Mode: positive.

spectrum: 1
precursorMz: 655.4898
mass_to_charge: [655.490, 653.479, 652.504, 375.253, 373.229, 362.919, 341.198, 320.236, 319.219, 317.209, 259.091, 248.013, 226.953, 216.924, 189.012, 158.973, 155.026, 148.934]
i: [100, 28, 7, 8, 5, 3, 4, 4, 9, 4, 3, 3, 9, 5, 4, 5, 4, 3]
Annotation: Ion formula probably C39H68NaO6+. This ion alone may not settle the call. RT 543 s.

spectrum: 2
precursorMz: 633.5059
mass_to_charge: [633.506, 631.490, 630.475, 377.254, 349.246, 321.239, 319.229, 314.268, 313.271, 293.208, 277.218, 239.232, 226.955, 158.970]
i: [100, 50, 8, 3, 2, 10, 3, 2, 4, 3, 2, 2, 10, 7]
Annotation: Composition C39H69O6+; not identified further. A better scan would help confirm this. RT 548 s.

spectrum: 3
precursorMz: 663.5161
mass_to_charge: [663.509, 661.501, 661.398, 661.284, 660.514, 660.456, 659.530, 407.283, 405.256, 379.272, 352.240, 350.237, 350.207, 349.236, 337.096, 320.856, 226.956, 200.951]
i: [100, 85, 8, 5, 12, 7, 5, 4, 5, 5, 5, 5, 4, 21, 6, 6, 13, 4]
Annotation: Ion formula probably C38H72NaO7+. A better scan would help confirm this. RT 547 s.

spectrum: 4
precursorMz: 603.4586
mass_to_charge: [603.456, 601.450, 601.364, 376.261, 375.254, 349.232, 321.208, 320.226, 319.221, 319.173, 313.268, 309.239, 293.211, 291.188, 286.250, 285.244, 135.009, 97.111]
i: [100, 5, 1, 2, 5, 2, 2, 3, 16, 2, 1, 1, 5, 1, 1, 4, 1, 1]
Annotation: Ion formula probably C35H64NaO6+. RT 532 s.
Annotated peaks: 285.244 C17H33O3+ | 293.211 C18H29O3+ | 319.221 C18H32NaO3+ | 321.208 C19H29O4+ | 349.232 C19H34NaO4+ | 603.456 C35H64NaO6+ (precursor)

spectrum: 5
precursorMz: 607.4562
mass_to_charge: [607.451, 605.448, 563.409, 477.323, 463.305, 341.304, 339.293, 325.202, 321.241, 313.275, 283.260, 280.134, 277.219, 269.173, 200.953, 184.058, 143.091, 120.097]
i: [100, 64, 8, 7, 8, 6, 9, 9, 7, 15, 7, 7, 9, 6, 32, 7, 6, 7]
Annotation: Fragments with one fitting formula: 143.091 C5H11N4O+. RT 523 s.

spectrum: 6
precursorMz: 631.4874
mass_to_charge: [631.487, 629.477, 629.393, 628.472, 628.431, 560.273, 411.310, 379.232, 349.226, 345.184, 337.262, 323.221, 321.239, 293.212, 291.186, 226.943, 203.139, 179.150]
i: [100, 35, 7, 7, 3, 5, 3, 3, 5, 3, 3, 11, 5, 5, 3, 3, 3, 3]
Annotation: Composition C37H68NaO6+; not identified further. A better scan would help confirm this. RT 533 s.

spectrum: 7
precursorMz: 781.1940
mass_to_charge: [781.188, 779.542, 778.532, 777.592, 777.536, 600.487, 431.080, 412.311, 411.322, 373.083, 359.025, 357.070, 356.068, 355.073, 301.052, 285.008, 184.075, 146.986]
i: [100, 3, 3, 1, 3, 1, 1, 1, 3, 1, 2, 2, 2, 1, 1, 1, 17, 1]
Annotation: Likely siloxane background ion. A better scan would help confirm this. RT 534 s.

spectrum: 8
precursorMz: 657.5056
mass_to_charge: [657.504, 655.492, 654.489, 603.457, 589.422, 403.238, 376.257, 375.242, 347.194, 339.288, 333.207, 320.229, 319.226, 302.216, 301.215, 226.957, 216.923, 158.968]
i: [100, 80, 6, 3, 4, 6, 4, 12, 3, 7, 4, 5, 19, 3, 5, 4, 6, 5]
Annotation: Ion formula probably C39H70NaO6+. A better scan would help confirm this. RT 540 s.

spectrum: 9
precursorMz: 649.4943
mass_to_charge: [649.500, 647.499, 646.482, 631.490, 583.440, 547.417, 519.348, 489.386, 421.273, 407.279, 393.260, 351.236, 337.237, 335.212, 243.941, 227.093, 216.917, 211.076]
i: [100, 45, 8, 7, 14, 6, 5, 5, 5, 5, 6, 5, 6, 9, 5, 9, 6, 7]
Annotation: Ion formula probably C37H70NaO7+. This ion alone may not settle the call. RT 542 s.

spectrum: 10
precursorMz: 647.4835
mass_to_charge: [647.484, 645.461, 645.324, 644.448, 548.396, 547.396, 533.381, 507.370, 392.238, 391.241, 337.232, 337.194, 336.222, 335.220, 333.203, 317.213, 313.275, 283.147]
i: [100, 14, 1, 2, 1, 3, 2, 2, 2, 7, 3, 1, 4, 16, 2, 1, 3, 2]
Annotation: Ion formula probably C37H68NaO7+. RT 520 s.
Annotated peaks: 313.275 C19H37O3+ | 317.213 C20H29O3+ | 337.232 C18H34NaO4+ | 507.370 C30H51O6+ | 533.381 C30H54NaO6+ | 547.396 C31H56NaO6+ | 647.484 C37H68NaO7+ (precursor)

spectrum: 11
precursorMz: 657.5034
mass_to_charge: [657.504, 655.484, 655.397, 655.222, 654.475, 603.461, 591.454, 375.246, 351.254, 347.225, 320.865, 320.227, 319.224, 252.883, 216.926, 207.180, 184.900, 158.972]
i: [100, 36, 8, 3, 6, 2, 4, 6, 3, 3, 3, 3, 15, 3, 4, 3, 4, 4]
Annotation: Ion formula probably C39H70NaO6+. A better scan would help confirm this. RT 539 s.

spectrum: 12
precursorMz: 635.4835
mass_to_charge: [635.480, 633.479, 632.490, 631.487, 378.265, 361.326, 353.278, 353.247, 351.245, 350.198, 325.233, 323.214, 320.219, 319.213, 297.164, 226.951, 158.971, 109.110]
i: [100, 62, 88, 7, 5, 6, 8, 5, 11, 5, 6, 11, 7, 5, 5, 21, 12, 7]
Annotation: Ion formula probably C38H67O7+. This ion alone may not settle the call. Much of the strong signal is not assigned to this ion. RT 536 s.

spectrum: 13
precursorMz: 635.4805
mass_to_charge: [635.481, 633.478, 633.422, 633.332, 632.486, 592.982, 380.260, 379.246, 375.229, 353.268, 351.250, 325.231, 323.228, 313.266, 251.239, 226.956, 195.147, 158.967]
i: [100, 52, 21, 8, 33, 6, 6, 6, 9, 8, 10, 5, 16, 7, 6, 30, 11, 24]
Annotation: Ion formula probably C38H67O7+. This ion alone may not settle the call. RT 539 s.

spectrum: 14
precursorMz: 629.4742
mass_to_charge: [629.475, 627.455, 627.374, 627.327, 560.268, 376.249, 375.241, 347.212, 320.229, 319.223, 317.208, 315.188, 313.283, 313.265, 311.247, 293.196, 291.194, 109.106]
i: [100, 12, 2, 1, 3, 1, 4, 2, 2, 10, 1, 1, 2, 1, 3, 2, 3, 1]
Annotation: Composition C37H66NaO6+; not identified further. A better scan would help confirm this. RT 536 s.

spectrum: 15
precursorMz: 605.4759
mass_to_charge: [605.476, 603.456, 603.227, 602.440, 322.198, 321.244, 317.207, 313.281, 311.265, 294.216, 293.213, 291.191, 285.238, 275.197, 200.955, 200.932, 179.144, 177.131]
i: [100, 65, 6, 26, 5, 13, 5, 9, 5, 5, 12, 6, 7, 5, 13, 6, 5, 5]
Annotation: Ion formula probably C35H66NaO6+. A better scan would help confirm this. RT 525 s.

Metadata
Source given for the study: animalia
Instrument: maXis
Preparation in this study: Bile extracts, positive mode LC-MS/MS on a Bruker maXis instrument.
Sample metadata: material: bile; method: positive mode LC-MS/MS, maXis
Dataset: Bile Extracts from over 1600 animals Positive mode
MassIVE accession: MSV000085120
